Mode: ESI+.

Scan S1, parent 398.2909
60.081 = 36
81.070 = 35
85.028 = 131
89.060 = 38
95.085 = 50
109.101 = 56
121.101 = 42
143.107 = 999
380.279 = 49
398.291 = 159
Ion formula probably C22H40NO5+. This scan alone may not settle the call. It comes off at 4.3 min.
Peak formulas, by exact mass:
- m/z 85.028 C4H5O2+
- m/z 95.085 C7H11+
- m/z 109.101 C8H13+
- m/z 121.101 C9H13+
- m/z 143.107 C8H15O2+
- m/z 380.279 C22H38NO4+
- m/z 398.291 C22H40NO5+ precursor

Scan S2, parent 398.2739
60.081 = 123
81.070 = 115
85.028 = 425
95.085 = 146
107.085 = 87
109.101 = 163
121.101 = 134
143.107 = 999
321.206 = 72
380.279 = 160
Ion formula probably C18H40NO8+. This scan alone may not settle the call. It comes off at 4.4 min.
Peak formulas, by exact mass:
- m/z 60.081 C3H10N+
- m/z 81.070 C6H9+
- m/z 85.028 C4H5O2+
- m/z 95.085 C7H11+
- m/z 107.085 C8H11+
- m/z 109.101 C8H13+
- m/z 121.101 C9H13+
- m/z 143.107 C8H15O2+

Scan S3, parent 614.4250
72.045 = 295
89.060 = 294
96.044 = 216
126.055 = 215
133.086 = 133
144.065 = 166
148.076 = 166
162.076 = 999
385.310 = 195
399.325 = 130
Low-mass fragments fit 144.065 C6H10NO3+, 89.060 C4H9O2+, 72.045 C3H6NO+. Commonly read as 89.060 (polyethylene glycol unit), though other structures fit. It comes off at 4.4 min.

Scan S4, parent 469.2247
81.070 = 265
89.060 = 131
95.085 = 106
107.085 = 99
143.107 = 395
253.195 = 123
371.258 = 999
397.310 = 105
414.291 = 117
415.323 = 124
Ion formula probably C24H37O7S+. It comes off at 4.5 min.
Ranked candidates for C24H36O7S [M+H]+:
- CC(CCC(=O)O)C1CCC2C3C(=O)C=C4CC(OS(=O)(=O)O)CCC4(C)C3CCC12C (in silico), p=10%
- not listed, p=90%
Peak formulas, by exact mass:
- m/z 81.070 C6H9+
- m/z 95.085 C7H11+
- m/z 107.085 C8H11+
- m/z 143.107 C8H15O2+
- m/z 253.195 C19H25+
- m/z 371.258 C24H35O3+

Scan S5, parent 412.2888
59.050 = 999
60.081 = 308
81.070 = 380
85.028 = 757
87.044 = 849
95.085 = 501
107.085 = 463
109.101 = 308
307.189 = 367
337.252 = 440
Low-mass fragments fit 109.101 C8H13+, 107.085 C8H11+, 95.085 C7H11+, 87.044 C4H7O2+, 85.028 C4H5O2+, 81.070 C6H9+, 60.081 C3H10N+, 59.050 C3H7O+. Commonly read as 85.028 (the acylcarnitine marker), though other structures fit. Candidate ion formulas, none certain: C19H42NO8+ (85% of fragment height); C23H42NO3S+ (85% of fragment height). It comes off at 4.5 min.

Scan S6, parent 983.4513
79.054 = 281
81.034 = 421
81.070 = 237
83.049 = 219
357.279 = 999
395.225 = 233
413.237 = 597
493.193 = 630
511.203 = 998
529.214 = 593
Low-mass fragments fit 83.049 C5H7O+, 81.070 C6H9+, 81.034 C5H5O+, 79.054 C6H7+. It comes off at 4.7 min.

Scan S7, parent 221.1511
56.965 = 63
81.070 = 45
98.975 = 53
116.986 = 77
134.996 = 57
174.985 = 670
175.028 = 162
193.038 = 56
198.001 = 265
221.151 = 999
Composition C12H22NaO2+; not identified further. This ion alone may not settle the call. Some main peaks are unassigned, so the spectrum may be mixed. It comes off at 4.7 min.

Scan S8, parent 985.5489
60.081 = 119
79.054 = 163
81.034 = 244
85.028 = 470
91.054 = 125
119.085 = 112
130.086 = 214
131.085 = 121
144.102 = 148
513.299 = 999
Low-mass fragments fit 144.102 C7H14NO2+, 131.085 C10H11+, 130.086 C6H12NO2+, 119.085 C9H11+, 91.054 C7H7+, 85.028 C4H5O2+, 81.034 C5H5O+, 79.054 C6H7+, 60.081 C3H10N+. Commonly read as 85.028 (the acylcarnitine marker), though other structures fit. It comes off at 4.8 min.

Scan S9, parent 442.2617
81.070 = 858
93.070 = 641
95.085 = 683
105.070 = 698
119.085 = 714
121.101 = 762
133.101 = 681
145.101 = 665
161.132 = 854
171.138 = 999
C23H40NO5S+; most likely C23H39NO5S as [M+H]+. No structure assigned. It comes off at 4.9 min.
Peak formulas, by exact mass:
- m/z 81.070 C6H9+
- m/z 93.070 C7H9+
- m/z 95.085 C7H11+
- m/z 105.070 C8H9+
- m/z 119.085 C9H11+
- m/z 121.101 C9H13+
- m/z 145.101 C11H13+
- m/z 161.132 C12H17+
- m/z 171.138 C10H19O2+

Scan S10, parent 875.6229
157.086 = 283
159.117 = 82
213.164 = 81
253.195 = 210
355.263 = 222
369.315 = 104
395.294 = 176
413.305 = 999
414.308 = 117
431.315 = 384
Low-mass fragments fit 159.117 C12H15+, 157.086 C8H13O3+. It comes off at 4.9 min.

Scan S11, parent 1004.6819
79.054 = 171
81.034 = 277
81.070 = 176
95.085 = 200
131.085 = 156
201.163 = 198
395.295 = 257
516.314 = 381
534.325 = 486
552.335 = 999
Low-mass fragments fit 131.085 C10H11+, 95.085 C7H11+, 81.070 C6H9+, 81.034 C5H5O+, 79.054 C6H7+. It comes off at 5.1 min.

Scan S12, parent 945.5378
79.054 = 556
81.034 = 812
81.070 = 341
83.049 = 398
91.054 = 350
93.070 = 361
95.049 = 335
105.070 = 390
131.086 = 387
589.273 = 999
Low-mass fragments fit 131.086 C10H11+, 105.070 C8H9+, 93.070 C7H9+, 91.054 C7H7+, 83.049 C5H7O+, 81.070 C6H9+, 81.034 C5H5O+, 79.054 C6H7+. Commonly read as 91.054 (benzyl or tropylium), though other structures fit. It comes off at 5.1 min.

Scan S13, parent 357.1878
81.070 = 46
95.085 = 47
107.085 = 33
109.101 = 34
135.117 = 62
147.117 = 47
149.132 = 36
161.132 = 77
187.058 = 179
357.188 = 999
C16H30NaO7+; most likely C16H30O7 as [M+Na]+. No structure assigned. This ion alone may not settle the call. It comes off at 5.1 min.
Peak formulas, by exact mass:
- m/z 81.070 C6H9+
- m/z 95.085 C7H11+
- m/z 107.085 C8H11+
- m/z 109.101 C8H13+
- m/z 135.117 C10H15+
- m/z 147.117 C11H15+
- m/z 149.132 C11H17+
- m/z 161.132 C12H17+
- m/z 187.058 C6H12NaO5+
- m/z 357.188 C16H30NaO7+ precursor

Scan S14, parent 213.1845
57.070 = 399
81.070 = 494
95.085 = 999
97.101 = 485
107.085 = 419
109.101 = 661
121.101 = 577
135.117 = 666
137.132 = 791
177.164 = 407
C13H25O2+; most likely C13H24O2 as [M+H]+. No structure assigned. It comes off at 5.1 min.
Peak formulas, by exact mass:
- m/z 57.070 C4H9+
- m/z 81.070 C6H9+
- m/z 95.085 C7H11+
- m/z 97.101 C7H13+
- m/z 107.085 C8H11+
- m/z 109.101 C8H13+
- m/z 135.117 C10H15+
- m/z 137.132 C10H17+
- m/z 177.164 C13H21+

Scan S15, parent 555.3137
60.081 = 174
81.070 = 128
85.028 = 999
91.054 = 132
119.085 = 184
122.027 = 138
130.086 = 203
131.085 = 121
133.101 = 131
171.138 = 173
Low-mass fragments fit 131.085 C10H11+, 130.086 C6H12NO2+, 119.085 C9H11+, 91.054 C7H7+, 85.028 C4H5O2+, 81.070 C6H9+, 60.081 C3H10N+. Commonly read as 85.028 (the acylcarnitine marker), though other structures fit. It comes off at 5.3 min.

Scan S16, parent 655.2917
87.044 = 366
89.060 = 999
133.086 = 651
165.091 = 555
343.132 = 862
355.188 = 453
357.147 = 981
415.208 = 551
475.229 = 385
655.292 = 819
Mass differences fit C6H12O6 to 475.229. Low-mass fragments fit 89.060 C4H9O2+, 87.044 C4H7O2+. Commonly read as 89.060 (polyethylene glycol unit), though other structures fit. It comes off at 5.4 min.

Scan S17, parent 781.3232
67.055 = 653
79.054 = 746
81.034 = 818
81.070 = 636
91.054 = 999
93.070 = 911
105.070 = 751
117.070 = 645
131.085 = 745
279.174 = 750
Low-mass fragments fit 131.085 C10H11+, 117.070 C9H9+, 105.070 C8H9+, 93.070 C7H9+, 91.054 C7H7+, 81.070 C6H9+, 81.034 C5H5O+, 79.054 C6H7+, 67.055 C5H7+. Commonly read as 91.054 (benzyl or tropylium), though other structures fit. It comes off at 5.4 min.

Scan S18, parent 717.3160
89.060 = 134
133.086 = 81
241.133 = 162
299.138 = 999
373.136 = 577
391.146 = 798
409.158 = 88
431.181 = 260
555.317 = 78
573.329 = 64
Low-mass fragments fit 89.060 C4H9O2+. It comes off at 5.4 min.

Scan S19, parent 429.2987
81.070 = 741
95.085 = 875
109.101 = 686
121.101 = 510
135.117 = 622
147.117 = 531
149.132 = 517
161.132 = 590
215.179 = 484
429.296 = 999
Low-mass fragments fit 161.132 C12H17+, 149.132 C11H17+, 147.117 C11H15+, 135.117 C10H15+, 121.101 C9H13+, 109.101 C8H13+, 95.085 C7H11+, 81.070 C6H9+. It comes off at 5.6 min.

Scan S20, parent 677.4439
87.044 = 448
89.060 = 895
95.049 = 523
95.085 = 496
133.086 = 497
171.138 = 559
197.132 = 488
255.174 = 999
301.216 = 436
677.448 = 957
Low-mass fragments fit 95.085 C7H11+, 95.049 C6H7O+, 89.060 C4H9O2+, 87.044 C4H7O2+. Commonly read as 89.060 (polyethylene glycol unit), though other structures fit. Candidate ion formulas, none certain: C35H65O12+ (96% of fragment height). It comes off at 5.7 min.

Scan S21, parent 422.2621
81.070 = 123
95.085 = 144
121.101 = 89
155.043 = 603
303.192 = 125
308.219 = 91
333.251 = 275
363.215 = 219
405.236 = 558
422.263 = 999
[M+Na]+ of C20H37N3O5; a weak lead is CCCCCCCCCCCCCC(=O)NCC(=O)NC(CC(N)=O)C(=O)O or something close to it. Likely class: Carboxylic acids and derivatives. It comes off at 5.8 min.
Ranked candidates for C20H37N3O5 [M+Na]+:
- CCCCCCCCCCCCCC(=O)NCC(=O)NC(CC(N)=O)C(=O)O, p=12%
- not listed, p=88%
Peak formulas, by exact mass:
- m/z 81.070 C6H9+
- m/z 95.085 C7H11+
- m/z 121.101 C9H13+
- m/z 155.043 C4H8N2NaO3+
- m/z 333.251 C18H34N2NaO2+
- m/z 363.215 C19H32NaO5+
- m/z 405.236 C20H34N2NaO5+
- m/z 422.263 C20H37N3NaO5+ precursor

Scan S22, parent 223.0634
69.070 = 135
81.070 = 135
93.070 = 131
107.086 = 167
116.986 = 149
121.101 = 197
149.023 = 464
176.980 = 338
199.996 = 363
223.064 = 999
Low-mass fragments fit 107.086 C8H11+, 93.070 C7H9+, 81.070 C6H9+, 69.070 C5H9+. It comes off at 5.8 min.

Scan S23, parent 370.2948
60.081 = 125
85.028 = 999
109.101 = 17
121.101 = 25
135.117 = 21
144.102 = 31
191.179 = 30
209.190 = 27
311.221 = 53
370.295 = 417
C21H40NO4+; most likely C21H40NO4 as [M]+. No structure assigned. Likely class: Fatty Acyls. It comes off at 5.9 min.
Peak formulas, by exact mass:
- m/z 60.081 C3H10N+
- m/z 85.028 C4H5O2+
- m/z 311.221 C18H31O4+
- m/z 370.295 C21H40NO4+ precursor

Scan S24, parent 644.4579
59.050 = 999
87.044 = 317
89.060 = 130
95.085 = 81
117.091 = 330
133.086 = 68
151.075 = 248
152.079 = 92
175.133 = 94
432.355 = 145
C31H66NO12+; most likely C31H62O12 as [M+NH4]+. No structure assigned. It comes off at 5.9 min.
Peak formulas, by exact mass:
- m/z 59.050 C3H7O+
- m/z 87.044 C4H7O2+
- m/z 89.060 C4H9O2+
- m/z 95.085 C7H11+
- m/z 117.091 C6H13O2+
- m/z 151.075 C9H11O2+
- m/z 175.133 C9H19O3+

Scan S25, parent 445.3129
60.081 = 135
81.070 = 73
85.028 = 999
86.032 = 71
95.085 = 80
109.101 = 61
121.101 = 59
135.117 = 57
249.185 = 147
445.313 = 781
Low-mass fragments fit 135.117 C10H15+, 121.101 C9H13+, 109.101 C8H13+, 95.085 C7H11+, 85.028 C4H5O2+, 81.070 C6H9+, 60.081 C3H10N+. Commonly read as 85.028 (the acylcarnitine marker), though other structures fit. It comes off at 5.9 min.

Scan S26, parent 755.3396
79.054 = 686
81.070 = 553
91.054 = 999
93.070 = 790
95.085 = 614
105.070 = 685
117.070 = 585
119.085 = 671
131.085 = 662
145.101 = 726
Low-mass fragments fit 145.101 C11H13+, 131.085 C10H11+, 119.085 C9H11+, 117.070 C9H9+, 105.070 C8H9+, 95.085 C7H11+, 93.070 C7H9+, 91.054 C7H7+, 81.070 C6H9+, 79.054 C6H7+. Commonly read as 91.054 (benzyl or tropylium), though other structures fit. Candidate ion formulas, none certain: C27H55N4O20+ (100% of fragment height); C44H51O11+ (100% of fragment height). It comes off at 6.1 min.

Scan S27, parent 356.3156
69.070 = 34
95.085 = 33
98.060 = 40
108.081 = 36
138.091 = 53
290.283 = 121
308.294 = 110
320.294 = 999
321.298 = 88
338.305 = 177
Tentatively the lipid Cer 21:1;O2 (C21H41NO3, [M+H]+). It comes off at 6.4 min.
Peak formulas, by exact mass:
- m/z 98.060 C5H8NO+
- m/z 138.091 C8H12NO+
- m/z 290.283 C20H36N+
- m/z 308.294 C20H38NO+
- m/z 320.294 C21H38NO+
- m/z 338.305 C21H40NO2+

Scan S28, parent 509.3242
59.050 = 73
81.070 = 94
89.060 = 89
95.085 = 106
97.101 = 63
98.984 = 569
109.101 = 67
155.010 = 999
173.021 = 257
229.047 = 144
Tentatively the lipid LPG O-19:2 (C25H49O8P, [M+H]+). It comes off at 7.0 min.
Peak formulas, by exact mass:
- m/z 59.050 C3H7O+
- m/z 81.070 C6H9+
- m/z 89.060 C4H9O2+
- m/z 95.085 C7H11+
- m/z 97.101 C7H13+
- m/z 98.984 H4O4P+
- m/z 109.101 C8H13+
- m/z 155.010 C3H8O5P+
- m/z 173.021 C3H10O6P+
- m/z 229.047 C6H14O7P+

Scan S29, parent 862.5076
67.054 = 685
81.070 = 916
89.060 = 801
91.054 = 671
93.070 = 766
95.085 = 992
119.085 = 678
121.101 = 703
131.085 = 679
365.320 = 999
Low-mass fragments fit 131.085 C10H11+, 121.101 C9H13+, 119.085 C9H11+, 95.085 C7H11+, 93.070 C7H9+, 91.054 C7H7+, 89.060 C4H9O2+, 81.070 C6H9+, 67.054 C5H7+. Commonly read as 91.054 (benzyl or tropylium), 89.060 (polyethylene glycol unit), though other structures fit. It comes off at 7.8 min.

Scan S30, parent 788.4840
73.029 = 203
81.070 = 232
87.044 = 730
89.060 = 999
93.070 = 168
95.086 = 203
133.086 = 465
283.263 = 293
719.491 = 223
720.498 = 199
Low-mass fragments fit 95.086 C7H11+, 93.070 C7H9+, 89.060 C4H9O2+, 87.044 C4H7O2+, 81.070 C6H9+, 73.029 C3H5O2+. Commonly read as 89.060 (polyethylene glycol unit), though other structures fit. It comes off at 8.0 min.

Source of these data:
Organism: Homo sapiens
Instrument: Q Exactive
Study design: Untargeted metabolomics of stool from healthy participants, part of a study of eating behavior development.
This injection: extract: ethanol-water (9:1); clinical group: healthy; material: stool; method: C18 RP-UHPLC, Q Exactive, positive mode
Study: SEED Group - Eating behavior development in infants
Tags: Metabolomics
Accession: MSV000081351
